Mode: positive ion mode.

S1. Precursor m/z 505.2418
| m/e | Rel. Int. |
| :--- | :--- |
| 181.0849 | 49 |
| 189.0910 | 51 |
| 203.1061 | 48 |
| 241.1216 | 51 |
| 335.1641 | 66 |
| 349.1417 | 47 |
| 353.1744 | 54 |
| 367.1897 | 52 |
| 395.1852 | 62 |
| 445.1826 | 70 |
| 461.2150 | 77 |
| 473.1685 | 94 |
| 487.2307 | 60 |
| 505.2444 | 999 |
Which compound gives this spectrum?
Ion formula probably C27H37O9+. (p = 0.84). Retention time: 8.2 min.
Peak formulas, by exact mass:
- m/z 505.2444 C27H37O9+ (precursor)
- m/z 487.2307 C27H35O8+ (loss of H2O)
- m/z 461.2150 C25H33O8+ (loss of C2H4O)
- m/z 445.1826 C24H29O8+ (loss of C3H8O)
- m/z 395.1852 C24H27O5+
- m/z 367.1897 C23H27O4+
- m/z 353.1744 C22H25O4+
- m/z 241.1216 C16H17O2+
- m/z 203.1061 C13H15O2+
- m/z 189.0910 C12H13O2+
- m/z 181.0849 C10H13O3+

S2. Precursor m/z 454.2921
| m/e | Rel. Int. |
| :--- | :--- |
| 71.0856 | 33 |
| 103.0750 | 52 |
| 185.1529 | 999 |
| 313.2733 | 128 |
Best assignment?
Ion formula probably C21H45NO7P+. Likely class: Glycerophospholipids. (p = 0.74). Retention time: 9.3 min.
Peak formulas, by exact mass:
- m/z 313.2733 C19H37O3+
- m/z 185.1529 C11H21O2+
- m/z 103.0750 C5H11O2+

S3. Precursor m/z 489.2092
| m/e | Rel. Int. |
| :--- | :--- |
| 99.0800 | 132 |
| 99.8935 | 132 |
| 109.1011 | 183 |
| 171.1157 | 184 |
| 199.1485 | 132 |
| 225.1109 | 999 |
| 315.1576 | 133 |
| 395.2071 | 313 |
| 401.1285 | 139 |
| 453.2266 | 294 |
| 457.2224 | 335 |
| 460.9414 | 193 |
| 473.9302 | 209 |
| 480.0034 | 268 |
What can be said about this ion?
Small ions: 171.1157 C13H15+, 109.1011 C8H13+, 99.0800 C6H11O+. Retention time: 9.8 min.

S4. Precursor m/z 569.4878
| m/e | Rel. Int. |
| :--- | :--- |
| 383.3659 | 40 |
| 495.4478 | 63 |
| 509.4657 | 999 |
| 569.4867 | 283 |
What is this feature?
Precursor loses C2H4O2 to 509.4657. Ranked ion formulas (unconfirmed): C33H65N2O5+ 0.39. Retention time: 9.8 min.

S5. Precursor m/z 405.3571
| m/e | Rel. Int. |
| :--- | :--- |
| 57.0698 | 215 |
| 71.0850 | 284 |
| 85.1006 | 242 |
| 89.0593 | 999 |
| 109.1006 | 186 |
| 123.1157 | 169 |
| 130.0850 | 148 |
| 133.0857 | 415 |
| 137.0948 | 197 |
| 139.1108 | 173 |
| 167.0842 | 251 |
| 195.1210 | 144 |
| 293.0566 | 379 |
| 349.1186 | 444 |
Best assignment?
Likely formula C23H48O5 ([M+H]+, ion C23H49O5+). Likely class: Organooxygen compounds. A better scan would help confirm this. (p = 0.90). Retention time: 11.2 min.
Peak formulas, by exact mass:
- m/z 139.1108 C9H15O+
- m/z 137.0948 C9H13O+
- m/z 123.1157 C9H15+
- m/z 109.1006 C8H13+
- m/z 85.1006 C6H13+
- m/z 71.0850 C5H11+
- m/z 57.0698 C4H9+
Structure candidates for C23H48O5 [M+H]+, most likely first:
- 2-[2-[2-(2-pentadecoxyethoxy)ethoxy]ethoxy]ethanol, CCCCCCCCCCCCCCCOCCOCCOCCOCCO, p=30%
- CC(C)CCCC(C)CCCC(C)CCOCCOCCOCCOCCO, p=3%
- something else, p=67%

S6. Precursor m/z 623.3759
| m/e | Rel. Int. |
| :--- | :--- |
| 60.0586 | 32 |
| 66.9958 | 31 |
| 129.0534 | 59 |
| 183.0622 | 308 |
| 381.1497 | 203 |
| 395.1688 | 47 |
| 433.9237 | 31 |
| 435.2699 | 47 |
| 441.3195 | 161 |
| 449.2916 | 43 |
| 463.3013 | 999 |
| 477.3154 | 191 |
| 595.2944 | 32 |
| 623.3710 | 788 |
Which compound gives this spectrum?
Likely formula C32H56O10 ([M+Na]+, ion C32H56NaO10+). (p = 0.89). Retention time: 11.2 min.
Peak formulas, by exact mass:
- m/z 623.3710 C32H56NaO10+ (precursor)
- m/z 477.3154 C26H46NaO6+
- m/z 463.3013 C25H44NaO6+
- m/z 441.3195 C25H45O6+
- m/z 435.2699 C23H40NaO6+
- m/z 381.1497 C17H26NaO8+
- m/z 183.0622 C7H12NaO4+
- m/z 129.0534 C6H9O3+

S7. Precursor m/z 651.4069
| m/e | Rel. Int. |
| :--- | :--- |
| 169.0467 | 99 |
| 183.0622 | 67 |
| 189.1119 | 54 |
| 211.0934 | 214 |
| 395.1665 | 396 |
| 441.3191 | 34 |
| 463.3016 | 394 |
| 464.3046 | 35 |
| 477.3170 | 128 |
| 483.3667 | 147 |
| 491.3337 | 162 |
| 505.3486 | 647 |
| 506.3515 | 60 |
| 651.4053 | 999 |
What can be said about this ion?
Ion formula probably C34H60NaO10+. Retention time: 11.3 min.
Peak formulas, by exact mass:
- m/z 651.4053 C34H60NaO10+ (precursor)
- m/z 505.3486 C28H50NaO6+
- m/z 483.3667 C28H51O6+
- m/z 477.3170 C26H46NaO6+
- m/z 463.3016 C25H44NaO6+
- m/z 395.1665 C18H28NaO8+
- m/z 211.0934 C9H16NaO4+
- m/z 189.1119 C9H17O4+
- m/z 183.0622 C7H12NaO4+
- m/z 169.0467 C6H10NaO4+

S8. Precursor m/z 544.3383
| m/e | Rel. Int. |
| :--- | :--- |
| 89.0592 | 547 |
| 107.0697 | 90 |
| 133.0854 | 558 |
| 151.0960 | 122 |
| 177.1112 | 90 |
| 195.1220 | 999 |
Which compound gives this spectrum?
Ion formula probably C28H51NO7P+. This spectrum alone may not be enough to confirm it. (p = 0.64). Retention time: 11.3 min.
Peak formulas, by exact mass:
- m/z 151.0960 C6H15O4+
- m/z 107.0697 C4H11O3+

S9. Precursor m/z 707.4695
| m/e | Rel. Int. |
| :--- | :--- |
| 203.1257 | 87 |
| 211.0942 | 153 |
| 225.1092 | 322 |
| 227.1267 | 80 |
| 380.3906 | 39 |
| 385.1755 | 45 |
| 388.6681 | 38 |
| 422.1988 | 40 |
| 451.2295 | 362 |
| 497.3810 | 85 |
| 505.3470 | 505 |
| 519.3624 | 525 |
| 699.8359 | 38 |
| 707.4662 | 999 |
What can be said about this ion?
Ion formula probably C38H68NaO10+. Retention time: 11.8 min.
Peak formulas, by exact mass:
- m/z 707.4662 C38H68NaO10+ (precursor)
- m/z 519.3624 C29H52NaO6+
- m/z 505.3470 C28H50NaO6+
- m/z 451.2295 C22H36NaO8+
- m/z 227.1267 C12H19O4+
- m/z 225.1092 C10H18NaO4+
- m/z 211.0942 C9H16NaO4+

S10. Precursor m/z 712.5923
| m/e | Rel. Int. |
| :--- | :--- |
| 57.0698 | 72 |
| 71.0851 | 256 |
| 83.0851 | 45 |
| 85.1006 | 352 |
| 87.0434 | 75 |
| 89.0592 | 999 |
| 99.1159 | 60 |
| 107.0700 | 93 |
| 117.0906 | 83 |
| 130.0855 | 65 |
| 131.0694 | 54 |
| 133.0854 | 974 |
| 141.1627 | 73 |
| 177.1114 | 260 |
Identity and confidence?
Ion formula probably C38H82NO10+. (p = 0.58). Retention time: 12.2 min.
Peak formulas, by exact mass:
- m/z 141.1627 C10H21+
- m/z 131.0694 C6H11O3+
- m/z 117.0906 C6H13O2+
- m/z 107.0700 C4H11O3+
- m/z 99.1159 C7H15+
- m/z 87.0434 C4H7O2+
- m/z 85.1006 C6H13+
- m/z 83.0851 C6H11+
- m/z 71.0851 C5H11+
- m/z 57.0698 C4H9+
Structure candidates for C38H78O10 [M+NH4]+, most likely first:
- CCCCCCCCCCOCCOCCOCCOCCOCCOCCOCCOCCOCCOCCCCCCCCCC, p=20%
- CCCCCCCCCCCCCCCCCCCCOCCOCCOCCOCCOCCOCCOCCOCCOCCO (in silico), p=6%
- something else, p=74%

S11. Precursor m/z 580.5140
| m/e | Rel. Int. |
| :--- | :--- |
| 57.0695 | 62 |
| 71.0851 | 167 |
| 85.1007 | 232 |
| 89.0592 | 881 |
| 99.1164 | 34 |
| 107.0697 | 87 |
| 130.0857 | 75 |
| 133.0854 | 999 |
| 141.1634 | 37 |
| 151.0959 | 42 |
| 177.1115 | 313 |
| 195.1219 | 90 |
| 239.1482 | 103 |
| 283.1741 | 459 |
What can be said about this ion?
Likely formula C32H66O7 ([M+NH4]+, ion C32H70NO7+). Likely class: Organooxygen compounds. (p = 0.82). Retention time: 12.5 min.
Peak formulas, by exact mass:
- m/z 283.1741 C12H27O7+
- m/z 239.1482 C10H23O6+
- m/z 195.1219 C8H19O5+
- m/z 151.0959 C6H15O4+
- m/z 107.0697 C4H11O3+
- m/z 85.1007 C6H13+
- m/z 71.0851 C5H11+
- m/z 57.0695 C4H9+
Structure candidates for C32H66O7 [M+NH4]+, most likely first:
- CCCCCCCCCCOCCOCCOCCOCCOCCOCCOCCCCCCCCCC, p=10%
- CCCCCCCCCCCCCCCCCCCCOCCOCCOCCOCCOCCOCCO (in silico), p=10%
- something else, p=80%

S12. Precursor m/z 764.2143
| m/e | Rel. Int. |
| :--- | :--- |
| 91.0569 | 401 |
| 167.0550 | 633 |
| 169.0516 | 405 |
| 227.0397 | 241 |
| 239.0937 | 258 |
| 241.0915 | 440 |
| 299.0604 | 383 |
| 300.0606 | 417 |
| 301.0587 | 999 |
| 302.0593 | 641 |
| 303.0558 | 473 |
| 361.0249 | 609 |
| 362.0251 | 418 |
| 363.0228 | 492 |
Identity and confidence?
No annotation. Retention time: 12.7 min.

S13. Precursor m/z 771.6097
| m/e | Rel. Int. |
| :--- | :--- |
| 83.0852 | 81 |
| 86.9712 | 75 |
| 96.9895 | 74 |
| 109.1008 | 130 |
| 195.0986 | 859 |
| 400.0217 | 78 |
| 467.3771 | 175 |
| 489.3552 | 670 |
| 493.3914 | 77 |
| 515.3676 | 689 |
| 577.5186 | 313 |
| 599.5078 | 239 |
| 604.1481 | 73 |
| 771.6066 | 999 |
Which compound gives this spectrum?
Ion formula probably C46H84NaO7+. Retention time: 13.5 min.
Peak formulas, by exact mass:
- m/z 771.6066 C46H84NaO7+ (precursor)
- m/z 577.5186 C37H69O4+
- m/z 515.3676 C30H52NaO5+
- m/z 195.0986 C9H16NaO3+
- m/z 109.1008 C8H13+
- m/z 96.9895 C2H2NaO3+
- m/z 83.0852 C6H11+

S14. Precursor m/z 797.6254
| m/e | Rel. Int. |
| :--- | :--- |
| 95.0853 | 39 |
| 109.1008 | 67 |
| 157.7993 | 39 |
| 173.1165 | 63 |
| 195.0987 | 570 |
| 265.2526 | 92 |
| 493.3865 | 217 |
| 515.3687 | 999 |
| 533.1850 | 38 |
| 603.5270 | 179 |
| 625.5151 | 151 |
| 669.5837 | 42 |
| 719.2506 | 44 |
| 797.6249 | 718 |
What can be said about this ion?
Likely formula C48H86O7 ([M+Na]+, ion C48H86NaO7+). Likely class: Glycerolipids. (p = 0.89). Retention time: 13.9 min.
Peak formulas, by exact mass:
- m/z 797.6249 C48H86NaO7+ (precursor)
- m/z 515.3687 C30H52NaO5+
- m/z 265.2526 C18H33O+
- m/z 195.0987 C9H16NaO3+
- m/z 173.1165 C9H17O3+
- m/z 109.1008 C8H13+

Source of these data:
Source given for the study: environmental samples
Instrument: Q Exactive
Study design: Deep (>500 m) Pacific Ocean seawater samples from several sites were analysed for refractory dissolved organic matter by untargeted mass spectrometry. The design is descriptive across sampling sites, with blanks and standards as controls.
Sample: setting: Eastern Tropical North Pacific, deep water (>500 m); material: deep seawater dissolved organic matter
Title: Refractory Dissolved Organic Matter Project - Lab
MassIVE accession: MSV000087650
